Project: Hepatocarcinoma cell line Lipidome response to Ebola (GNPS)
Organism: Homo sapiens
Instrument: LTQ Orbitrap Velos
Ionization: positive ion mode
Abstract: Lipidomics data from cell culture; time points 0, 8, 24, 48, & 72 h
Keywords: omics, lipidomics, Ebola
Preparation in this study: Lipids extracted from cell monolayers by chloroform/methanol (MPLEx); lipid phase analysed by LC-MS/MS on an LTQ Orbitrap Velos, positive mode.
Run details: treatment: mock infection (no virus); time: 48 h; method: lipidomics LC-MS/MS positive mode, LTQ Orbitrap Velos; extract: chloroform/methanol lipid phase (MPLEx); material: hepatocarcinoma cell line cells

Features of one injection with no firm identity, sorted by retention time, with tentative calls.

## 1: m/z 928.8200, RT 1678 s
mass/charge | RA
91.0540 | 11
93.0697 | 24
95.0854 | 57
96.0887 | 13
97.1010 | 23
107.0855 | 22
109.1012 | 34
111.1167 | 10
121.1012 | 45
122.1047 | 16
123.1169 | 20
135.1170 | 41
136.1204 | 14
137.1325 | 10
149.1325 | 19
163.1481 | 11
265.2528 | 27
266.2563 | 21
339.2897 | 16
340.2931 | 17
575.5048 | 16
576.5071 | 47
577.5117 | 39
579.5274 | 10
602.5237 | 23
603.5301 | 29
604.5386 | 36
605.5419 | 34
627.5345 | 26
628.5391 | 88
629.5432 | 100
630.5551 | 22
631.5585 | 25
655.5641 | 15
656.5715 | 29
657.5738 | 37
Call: Tentative composition C59H108NO6+. What was isolated is the M+2 isotope of that ion.

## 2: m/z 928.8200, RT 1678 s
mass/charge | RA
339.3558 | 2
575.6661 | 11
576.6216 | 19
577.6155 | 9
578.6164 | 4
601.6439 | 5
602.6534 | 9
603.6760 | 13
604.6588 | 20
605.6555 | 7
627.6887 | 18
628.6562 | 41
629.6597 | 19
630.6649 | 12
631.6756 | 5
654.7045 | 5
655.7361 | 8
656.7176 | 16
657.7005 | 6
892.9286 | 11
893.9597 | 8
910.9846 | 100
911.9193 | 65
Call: Tentative composition C59H108NO6+. What was isolated is the M+2 isotope of that ion.

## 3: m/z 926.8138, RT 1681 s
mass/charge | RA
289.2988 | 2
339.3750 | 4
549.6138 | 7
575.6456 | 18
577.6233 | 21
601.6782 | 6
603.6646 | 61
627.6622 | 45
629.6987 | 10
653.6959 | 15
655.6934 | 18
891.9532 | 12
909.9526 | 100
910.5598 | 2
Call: Tentative composition C59H108NO6+. This scan alone may not settle the call.

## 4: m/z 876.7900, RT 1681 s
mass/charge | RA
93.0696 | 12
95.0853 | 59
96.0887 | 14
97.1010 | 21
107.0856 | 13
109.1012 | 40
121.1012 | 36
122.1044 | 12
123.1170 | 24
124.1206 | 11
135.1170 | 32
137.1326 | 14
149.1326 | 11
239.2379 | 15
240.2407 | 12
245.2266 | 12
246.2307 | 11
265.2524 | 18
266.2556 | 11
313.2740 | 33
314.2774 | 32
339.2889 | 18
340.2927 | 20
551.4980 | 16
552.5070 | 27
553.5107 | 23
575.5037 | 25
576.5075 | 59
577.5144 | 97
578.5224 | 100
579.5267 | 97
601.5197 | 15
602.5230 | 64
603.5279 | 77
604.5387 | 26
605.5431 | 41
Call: Tentative composition C55H104NO6+. What was isolated is the M+2 isotope of that ion.

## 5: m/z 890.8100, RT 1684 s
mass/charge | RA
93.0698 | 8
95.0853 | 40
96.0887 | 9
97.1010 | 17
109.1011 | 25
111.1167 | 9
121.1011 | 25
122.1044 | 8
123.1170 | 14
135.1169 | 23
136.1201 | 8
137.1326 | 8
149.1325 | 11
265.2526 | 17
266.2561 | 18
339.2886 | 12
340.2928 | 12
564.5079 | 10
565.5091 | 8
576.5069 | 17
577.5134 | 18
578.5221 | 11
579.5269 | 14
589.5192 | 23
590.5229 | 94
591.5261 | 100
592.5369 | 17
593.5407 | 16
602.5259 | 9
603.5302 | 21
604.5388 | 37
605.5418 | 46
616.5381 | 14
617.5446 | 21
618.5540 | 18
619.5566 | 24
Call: Tentative composition C56H106NO6+. What was isolated is the M+2 isotope of that ion.

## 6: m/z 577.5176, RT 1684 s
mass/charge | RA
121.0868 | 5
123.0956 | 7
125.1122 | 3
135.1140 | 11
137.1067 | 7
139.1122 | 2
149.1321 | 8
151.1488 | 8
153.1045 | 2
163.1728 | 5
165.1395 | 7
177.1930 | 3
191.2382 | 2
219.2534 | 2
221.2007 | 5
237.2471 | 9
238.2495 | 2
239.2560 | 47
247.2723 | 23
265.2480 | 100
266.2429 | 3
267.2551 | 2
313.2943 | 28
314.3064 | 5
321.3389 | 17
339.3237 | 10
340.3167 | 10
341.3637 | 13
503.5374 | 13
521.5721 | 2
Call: Tentative composition C37H69O4+. This scan alone may not settle the call. Much of the strong signal is not assigned to this ion.

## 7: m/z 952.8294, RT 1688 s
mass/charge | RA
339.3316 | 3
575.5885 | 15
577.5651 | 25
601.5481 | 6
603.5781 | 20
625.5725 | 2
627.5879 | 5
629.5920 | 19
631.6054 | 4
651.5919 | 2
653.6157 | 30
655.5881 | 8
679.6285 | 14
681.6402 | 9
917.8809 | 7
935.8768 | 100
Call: Tentative composition C61H110NO6+.

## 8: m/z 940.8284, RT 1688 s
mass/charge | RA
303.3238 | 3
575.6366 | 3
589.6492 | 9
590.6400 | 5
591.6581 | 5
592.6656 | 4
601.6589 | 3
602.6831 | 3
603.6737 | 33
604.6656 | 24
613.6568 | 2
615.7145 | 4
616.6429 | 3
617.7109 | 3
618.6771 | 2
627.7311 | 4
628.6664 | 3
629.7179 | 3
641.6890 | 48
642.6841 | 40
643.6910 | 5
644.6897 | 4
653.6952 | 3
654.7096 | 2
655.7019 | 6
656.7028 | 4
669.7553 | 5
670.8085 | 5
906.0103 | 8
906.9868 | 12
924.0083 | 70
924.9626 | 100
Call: Tentative composition C60H110NO6+. This scan alone may not settle the call. Much of the strong signal is not assigned to this ion.

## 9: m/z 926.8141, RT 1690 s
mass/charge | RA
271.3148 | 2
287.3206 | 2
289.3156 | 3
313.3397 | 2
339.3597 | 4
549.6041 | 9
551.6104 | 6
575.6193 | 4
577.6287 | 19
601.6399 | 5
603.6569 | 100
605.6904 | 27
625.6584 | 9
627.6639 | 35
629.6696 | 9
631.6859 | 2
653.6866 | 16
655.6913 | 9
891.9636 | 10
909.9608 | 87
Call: Tentative composition C59H108NO6+. This scan alone may not settle the call.

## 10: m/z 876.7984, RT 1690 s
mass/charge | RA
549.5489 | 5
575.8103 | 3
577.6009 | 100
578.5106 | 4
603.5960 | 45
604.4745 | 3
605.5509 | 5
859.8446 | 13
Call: Tentative composition C55H106NO6+. This scan alone may not settle the call.

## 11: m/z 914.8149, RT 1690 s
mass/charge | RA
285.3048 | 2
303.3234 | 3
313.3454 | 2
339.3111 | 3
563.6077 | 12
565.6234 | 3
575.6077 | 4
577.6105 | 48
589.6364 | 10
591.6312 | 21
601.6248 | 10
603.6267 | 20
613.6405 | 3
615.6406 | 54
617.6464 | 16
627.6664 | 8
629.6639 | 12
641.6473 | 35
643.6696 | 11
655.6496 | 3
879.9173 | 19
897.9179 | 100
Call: Tentative composition C58H108NO6+.

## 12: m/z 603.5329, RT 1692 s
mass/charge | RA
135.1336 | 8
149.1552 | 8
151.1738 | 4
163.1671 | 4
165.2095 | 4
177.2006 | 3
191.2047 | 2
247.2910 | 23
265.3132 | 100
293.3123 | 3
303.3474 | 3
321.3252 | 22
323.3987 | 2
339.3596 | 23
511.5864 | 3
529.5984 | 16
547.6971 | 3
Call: Tentative composition C39H71O4+. This scan alone may not settle the call. Much of the strong signal is not assigned to this ion.

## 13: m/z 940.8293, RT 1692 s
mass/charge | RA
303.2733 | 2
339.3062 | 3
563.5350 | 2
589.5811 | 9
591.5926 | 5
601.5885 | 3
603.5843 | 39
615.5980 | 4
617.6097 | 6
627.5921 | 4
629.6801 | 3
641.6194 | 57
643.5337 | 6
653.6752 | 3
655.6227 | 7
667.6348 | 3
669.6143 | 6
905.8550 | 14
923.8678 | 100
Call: Ion formula C60H110NO6+; adduct and structure open. This scan alone may not settle the call. Much of the strong signal is not assigned to this ion.

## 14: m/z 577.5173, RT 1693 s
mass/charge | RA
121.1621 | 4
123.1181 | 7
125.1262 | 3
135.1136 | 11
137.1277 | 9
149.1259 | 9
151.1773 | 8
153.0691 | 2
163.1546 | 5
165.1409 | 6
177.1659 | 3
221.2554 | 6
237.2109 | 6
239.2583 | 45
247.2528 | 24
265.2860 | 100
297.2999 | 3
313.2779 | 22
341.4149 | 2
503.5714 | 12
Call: Tentative composition C37H69O4+. This scan alone may not settle the call. Much of the strong signal is not assigned to this ion.

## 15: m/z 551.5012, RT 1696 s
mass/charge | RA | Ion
95.0853 | 53 | C7H11+
97.1009 | 16 | C7H13+
99.0803 | 1 | 
109.1011 | 39 | C8H13+
111.1168 | 7 | C8H15+
121.1014 | 1 | 
123.1168 | 23 | C9H15+
125.1325 | 3 | C9H17+
137.1326 | 11 | C10H17+
139.1484 | 1 | 
151.1483 | 5 | C11H19+
165.1637 | 3 | C12H21+
179.1792 | 1 | 
211.2061 | 1 | 
221.2264 | 6 | C16H29+
239.2370 | 28 | C16H31O+
551.5034 | 100 | precursor
Call: Ion formula C35H67O4+; adduct and structure open. Class: Glycerolipids. Confidence 1.00.

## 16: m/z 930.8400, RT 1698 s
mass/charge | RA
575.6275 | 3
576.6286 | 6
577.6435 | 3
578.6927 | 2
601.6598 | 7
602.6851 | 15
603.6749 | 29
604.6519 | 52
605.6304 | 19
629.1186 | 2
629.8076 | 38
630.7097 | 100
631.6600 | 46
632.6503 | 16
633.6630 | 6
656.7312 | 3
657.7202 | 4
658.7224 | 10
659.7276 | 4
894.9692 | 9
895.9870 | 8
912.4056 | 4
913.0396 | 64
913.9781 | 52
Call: Tentative composition C59H110NO6+. What was isolated is the M+2 isotope of that ion.
